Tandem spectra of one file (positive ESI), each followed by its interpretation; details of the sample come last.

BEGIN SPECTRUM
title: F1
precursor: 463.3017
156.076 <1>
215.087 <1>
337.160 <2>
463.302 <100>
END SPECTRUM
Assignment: Tentative composition C25H44NaO6+. A better scan would help confirm this. RT 415 s.

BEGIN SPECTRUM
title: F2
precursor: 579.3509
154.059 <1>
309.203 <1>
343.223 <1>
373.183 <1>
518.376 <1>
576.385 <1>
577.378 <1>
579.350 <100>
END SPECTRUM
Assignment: Composition C30H52NaO9+; not identified further. Another ion of the same compound would help confirm this. RT 430 s.

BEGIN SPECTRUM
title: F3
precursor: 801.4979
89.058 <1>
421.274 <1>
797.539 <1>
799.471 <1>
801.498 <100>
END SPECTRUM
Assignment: Tentative composition C40H74NaO14+. Another ion of the same compound would help confirm this. RT 406 s.

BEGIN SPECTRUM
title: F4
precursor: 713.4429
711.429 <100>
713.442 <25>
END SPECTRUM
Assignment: Tentative composition C36H66NaO12+. Another ion of the same compound would help confirm this. RT 424 s.

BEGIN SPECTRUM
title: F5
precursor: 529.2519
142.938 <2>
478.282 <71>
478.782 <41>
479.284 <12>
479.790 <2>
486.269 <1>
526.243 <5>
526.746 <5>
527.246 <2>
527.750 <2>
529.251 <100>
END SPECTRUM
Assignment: Tentative composition C24H43NaO9P+. Another ion of the same compound would help confirm this. Much of the strong signal is not assigned to this ion. RT 378 s.

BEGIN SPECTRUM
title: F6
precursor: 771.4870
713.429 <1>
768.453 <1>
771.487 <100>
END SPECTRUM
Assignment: Tentative composition C39H72NaO13+. Another ion of the same compound would help confirm this. RT 413 s.

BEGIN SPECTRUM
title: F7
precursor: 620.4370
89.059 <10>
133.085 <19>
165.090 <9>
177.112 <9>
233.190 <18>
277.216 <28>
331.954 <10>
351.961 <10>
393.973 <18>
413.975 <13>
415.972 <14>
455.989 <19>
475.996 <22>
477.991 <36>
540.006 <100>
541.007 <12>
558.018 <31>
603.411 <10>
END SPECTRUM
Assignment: Composition C32H62NO10+; not identified further. A better scan would help confirm this. Much of the strong signal is not assigned to this ion. RT 405 s.

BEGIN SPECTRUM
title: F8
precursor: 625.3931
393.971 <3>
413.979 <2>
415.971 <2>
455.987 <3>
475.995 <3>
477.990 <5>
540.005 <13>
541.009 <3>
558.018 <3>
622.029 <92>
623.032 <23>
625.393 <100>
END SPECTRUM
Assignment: Composition C32H58NaO10+; not identified further. Another ion of the same compound would help confirm this. Much of the strong signal is not assigned to this ion. RT 407 s.

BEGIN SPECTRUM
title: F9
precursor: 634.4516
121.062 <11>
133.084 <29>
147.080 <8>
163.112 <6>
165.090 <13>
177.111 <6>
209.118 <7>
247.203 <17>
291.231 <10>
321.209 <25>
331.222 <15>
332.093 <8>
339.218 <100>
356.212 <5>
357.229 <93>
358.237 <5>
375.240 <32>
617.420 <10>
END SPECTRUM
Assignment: Composition C33H64NO10+; not identified further. A better scan would help confirm this. RT 420 s.

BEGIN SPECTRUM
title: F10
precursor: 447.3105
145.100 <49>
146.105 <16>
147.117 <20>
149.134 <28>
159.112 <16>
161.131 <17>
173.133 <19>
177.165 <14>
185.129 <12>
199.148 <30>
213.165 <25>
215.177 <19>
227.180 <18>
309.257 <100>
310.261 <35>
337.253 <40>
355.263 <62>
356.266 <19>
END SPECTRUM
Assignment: Peaks explained: 355.263 C24H35O2+, 309.257 C23H33+, 145.100 C11H13+. Likely formula C27H42O5 ([M+H]+, ion C27H43O5+). Likely class: Steroids and steroid derivatives. RT 419 s.
Structure candidates for C27H42O5 [M+H]+, most likely first: COC(=O)CCC(C)C1CCC2C3CCC4CC(OC(C)=O)CCC4(C)C3CC(=O)C12C 0.10; CCC(=O)OC1CCC2(C)C(CCC3C2CC(=O)C2(C)C(C(C)CCC(=O)O)CCC32)C1 (in silico) 0.03; something else 0.87

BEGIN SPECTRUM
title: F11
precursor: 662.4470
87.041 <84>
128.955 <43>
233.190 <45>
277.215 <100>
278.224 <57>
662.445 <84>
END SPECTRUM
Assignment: [M+NH4]+ of C34H60O11; a weak lead is CCCCCCCCc1ccc(OCCOCCOCCOCCOCCOCCOCCOCCOCCOC(C)=O)cc1 or something close to it. A better scan would help confirm this. RT 428 s.
Structure candidates for C34H60O11 [M+NH4]+, most likely first: CCCCCCCCc1ccc(OCCOCCOCCOCCOCCOCCOCCOCCOCCOC(C)=O)cc1 0.20; CC(=O)OCCOCCOCCOCCOCCOCCOCCOCCOCCOc1ccc(C(C)(C)CC(C)(C)C)cc1 (in silico) 0.05; something else 0.75

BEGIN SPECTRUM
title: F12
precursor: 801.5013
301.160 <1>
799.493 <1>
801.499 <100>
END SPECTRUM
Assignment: Tentative composition C40H74NaO14+. Another ion of the same compound would help confirm this. RT 408 s.

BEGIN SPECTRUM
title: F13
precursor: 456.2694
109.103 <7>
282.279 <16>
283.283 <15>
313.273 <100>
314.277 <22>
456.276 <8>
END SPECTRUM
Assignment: Candidate ion formulas, none certain: C22H38N3O7+ 0.14. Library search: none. RT 379 s.

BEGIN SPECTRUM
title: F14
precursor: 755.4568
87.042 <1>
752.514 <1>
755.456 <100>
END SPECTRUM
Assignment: Tentative composition C38H68NaO13+. Another ion of the same compound would help confirm this. RT 424 s.

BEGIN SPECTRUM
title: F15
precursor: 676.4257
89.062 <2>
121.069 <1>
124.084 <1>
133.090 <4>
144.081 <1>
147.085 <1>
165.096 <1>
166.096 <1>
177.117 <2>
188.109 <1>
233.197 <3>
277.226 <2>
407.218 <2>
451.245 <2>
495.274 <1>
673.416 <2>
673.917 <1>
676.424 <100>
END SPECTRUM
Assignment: By mass alone: 166.096 C8H12N3O+, 144.081 C10H10N+. No formula scored well. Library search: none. RT 391 s.

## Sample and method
Species: Homo sapiens
Mass spectrometer: maXis
Preparation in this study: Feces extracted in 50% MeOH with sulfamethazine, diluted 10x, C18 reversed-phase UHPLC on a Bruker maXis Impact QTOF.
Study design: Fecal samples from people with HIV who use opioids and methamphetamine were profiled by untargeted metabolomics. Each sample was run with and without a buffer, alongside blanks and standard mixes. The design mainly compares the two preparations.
Treatment: no buffer
Material: feces
Clinical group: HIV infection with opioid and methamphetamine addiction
Extract: 50% methanol
Method: C18 RP-UHPLC, Bruker maXis Impact
Study: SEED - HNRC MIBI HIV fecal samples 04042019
Keywords: CMI, SEED, HIV, fecal, Human
